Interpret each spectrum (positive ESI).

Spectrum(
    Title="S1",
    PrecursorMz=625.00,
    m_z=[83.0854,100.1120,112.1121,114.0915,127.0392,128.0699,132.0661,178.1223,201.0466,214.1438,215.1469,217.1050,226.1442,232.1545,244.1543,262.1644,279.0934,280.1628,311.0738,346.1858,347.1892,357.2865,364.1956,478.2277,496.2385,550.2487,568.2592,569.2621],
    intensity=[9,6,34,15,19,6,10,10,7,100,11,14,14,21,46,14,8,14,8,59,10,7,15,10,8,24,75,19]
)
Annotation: Likely inorganic or metal-containing ion. A better scan would help confirm this. tR 136 s.

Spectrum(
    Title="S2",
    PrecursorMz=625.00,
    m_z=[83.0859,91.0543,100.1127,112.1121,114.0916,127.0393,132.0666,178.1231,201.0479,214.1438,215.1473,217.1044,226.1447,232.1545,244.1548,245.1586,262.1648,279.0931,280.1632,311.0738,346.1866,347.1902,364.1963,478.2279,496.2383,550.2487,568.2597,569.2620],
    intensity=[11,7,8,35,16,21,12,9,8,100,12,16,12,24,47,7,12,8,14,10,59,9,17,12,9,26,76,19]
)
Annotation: Likely inorganic or metal-containing ion. A better scan would help confirm this. tR 136 s.

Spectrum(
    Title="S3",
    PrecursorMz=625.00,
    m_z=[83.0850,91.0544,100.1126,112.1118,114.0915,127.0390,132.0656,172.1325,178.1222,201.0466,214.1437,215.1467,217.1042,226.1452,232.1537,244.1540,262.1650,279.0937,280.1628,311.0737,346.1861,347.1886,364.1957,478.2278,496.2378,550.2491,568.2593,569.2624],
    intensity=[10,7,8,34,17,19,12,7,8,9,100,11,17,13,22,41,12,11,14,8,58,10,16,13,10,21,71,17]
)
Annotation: Likely inorganic or metal-containing ion. A better scan would help confirm this. tR 137 s.

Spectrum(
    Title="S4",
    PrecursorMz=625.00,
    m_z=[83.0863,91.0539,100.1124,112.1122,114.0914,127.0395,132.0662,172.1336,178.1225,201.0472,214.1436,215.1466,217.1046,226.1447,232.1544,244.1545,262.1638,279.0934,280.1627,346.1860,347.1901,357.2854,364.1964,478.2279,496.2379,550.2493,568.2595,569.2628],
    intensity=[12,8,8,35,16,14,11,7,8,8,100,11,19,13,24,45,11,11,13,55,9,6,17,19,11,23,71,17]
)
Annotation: Likely inorganic or metal-containing ion. A better scan would help confirm this. tR 137 s.

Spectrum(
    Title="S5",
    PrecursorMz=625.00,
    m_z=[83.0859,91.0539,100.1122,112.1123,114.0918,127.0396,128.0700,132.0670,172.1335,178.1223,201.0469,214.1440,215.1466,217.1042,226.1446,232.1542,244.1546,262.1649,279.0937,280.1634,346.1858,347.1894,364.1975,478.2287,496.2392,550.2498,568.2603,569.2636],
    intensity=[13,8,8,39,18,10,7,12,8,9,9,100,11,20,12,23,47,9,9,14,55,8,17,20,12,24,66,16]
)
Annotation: Likely inorganic or metal-containing ion. A better scan would help confirm this. tR 137 s.

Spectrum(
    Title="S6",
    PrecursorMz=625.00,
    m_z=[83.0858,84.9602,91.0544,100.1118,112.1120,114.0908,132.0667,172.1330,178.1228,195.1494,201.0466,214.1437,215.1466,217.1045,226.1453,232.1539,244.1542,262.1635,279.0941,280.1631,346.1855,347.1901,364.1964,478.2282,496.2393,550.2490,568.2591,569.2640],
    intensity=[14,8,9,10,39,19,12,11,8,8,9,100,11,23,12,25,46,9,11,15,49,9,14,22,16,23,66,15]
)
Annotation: Likely inorganic or metal-containing ion. A better scan would help confirm this. tR 137 s.

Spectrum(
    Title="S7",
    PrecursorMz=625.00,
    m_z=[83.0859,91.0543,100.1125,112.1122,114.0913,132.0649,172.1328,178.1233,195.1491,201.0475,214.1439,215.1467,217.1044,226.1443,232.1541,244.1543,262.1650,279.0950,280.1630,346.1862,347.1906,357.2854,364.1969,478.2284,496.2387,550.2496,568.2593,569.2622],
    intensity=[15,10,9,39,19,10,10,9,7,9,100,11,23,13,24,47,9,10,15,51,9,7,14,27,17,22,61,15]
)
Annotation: Likely inorganic or metal-containing ion. A better scan would help confirm this. tR 138 s.

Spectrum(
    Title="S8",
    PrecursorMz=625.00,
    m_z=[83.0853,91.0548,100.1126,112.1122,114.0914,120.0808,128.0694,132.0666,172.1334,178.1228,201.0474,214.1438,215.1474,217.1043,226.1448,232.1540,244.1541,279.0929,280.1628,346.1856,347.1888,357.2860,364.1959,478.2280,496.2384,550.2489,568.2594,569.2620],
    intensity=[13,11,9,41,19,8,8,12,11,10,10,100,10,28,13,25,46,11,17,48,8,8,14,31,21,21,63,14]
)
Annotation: Likely inorganic or metal-containing ion. A better scan would help confirm this. tR 138 s.

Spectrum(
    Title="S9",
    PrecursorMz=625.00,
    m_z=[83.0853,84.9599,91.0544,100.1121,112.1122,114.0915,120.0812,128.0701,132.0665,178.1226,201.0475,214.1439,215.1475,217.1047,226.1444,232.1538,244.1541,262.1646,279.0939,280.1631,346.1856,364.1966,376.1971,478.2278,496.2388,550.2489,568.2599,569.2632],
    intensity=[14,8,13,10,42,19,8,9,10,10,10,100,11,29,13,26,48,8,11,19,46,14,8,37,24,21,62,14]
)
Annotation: Likely inorganic or metal-containing ion. A better scan would help confirm this. tR 138 s.

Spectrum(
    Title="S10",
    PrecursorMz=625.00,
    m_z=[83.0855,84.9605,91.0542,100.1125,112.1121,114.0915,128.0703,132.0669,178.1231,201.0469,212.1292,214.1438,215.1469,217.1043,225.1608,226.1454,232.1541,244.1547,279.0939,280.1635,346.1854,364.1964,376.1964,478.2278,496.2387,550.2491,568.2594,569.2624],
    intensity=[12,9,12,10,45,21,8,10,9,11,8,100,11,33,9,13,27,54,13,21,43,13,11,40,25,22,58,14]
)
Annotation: Likely inorganic or metal-containing ion. A better scan would help confirm this. tR 138 s.

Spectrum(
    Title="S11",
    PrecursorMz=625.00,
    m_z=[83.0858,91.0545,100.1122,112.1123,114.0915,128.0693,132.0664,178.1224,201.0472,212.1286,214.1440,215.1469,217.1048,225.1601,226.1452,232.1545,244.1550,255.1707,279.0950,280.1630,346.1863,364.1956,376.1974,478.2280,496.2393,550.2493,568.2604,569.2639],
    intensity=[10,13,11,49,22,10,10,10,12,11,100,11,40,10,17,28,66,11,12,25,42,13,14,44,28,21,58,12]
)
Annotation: Likely inorganic or metal-containing ion. A better scan would help confirm this. tR 139 s.

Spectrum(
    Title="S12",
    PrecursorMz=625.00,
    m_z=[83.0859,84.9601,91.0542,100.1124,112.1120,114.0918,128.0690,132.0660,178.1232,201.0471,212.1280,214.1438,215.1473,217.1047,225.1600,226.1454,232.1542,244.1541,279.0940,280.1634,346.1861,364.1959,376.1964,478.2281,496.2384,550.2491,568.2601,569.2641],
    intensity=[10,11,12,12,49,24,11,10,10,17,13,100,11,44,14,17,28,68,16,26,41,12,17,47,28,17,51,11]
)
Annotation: Likely inorganic or metal-containing ion. A better scan would help confirm this. tR 139 s.

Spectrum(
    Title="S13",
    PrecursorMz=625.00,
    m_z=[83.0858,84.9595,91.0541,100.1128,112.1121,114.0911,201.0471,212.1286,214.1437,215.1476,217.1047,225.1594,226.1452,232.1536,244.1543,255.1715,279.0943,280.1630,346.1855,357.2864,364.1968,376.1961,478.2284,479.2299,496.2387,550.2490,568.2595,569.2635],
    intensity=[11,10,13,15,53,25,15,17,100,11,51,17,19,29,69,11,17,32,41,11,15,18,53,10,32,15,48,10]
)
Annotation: Likely inorganic or metal-containing ion. A better scan would help confirm this. tR 139 s.

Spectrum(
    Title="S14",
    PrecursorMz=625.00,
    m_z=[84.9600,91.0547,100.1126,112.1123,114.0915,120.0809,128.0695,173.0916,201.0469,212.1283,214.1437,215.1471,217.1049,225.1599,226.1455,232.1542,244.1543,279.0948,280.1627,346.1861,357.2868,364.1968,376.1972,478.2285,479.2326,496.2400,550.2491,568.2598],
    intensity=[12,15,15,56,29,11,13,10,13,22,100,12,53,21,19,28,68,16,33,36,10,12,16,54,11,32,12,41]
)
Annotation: Likely inorganic or metal-containing ion. A better scan would help confirm this. tR 140 s.

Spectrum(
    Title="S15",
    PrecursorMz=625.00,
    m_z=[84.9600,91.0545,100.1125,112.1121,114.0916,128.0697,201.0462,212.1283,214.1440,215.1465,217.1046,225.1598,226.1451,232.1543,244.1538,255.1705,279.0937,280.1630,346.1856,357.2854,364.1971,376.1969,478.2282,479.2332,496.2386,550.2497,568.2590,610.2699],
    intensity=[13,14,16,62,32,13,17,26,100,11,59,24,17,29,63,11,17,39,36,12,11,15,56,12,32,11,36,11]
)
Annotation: Likely inorganic or metal-containing ion. A better scan would help confirm this. tR 140 s.

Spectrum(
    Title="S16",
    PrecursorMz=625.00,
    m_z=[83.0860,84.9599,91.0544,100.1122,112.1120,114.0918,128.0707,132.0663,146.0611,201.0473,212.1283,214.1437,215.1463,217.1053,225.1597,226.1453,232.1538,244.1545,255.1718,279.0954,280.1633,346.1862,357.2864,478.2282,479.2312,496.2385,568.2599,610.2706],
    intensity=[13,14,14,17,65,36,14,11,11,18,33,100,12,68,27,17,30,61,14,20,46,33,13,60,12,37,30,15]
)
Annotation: Likely inorganic or metal-containing ion. A better scan would help confirm this. tR 140 s.

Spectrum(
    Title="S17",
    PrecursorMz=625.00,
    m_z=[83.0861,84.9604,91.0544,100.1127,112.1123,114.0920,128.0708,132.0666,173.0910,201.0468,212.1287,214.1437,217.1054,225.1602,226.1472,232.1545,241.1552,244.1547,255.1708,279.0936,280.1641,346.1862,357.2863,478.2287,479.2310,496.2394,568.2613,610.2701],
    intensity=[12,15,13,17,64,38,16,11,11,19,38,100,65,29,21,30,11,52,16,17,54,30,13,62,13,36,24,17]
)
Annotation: Likely inorganic or metal-containing ion. A better scan would help confirm this. tR 140 s.

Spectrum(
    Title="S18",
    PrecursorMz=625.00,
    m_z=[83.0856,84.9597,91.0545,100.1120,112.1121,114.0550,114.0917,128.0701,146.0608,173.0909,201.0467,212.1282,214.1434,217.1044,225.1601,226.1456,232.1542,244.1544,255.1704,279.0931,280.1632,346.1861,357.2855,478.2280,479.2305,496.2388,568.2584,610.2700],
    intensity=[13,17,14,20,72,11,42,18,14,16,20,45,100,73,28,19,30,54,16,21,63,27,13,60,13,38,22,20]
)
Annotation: Likely inorganic or metal-containing ion. A better scan would help confirm this. tR 141 s.

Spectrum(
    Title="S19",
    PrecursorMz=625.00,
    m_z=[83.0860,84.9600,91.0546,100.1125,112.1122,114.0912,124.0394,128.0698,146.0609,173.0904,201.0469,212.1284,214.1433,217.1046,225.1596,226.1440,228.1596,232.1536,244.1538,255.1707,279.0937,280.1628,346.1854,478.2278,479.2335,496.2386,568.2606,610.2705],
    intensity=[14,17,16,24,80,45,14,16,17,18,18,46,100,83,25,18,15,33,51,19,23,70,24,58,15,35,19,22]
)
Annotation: Likely inorganic or metal-containing ion. A better scan would help confirm this. tR 141 s.

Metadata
Source given for the study: cover crops
Preparation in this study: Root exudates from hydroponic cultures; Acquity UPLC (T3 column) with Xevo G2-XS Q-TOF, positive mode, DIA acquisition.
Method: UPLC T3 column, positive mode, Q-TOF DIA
Material: root exudate
Setting: hydroponic
Dataset: CoverCrop RootExudates LCMS/MS DIA
MassIVE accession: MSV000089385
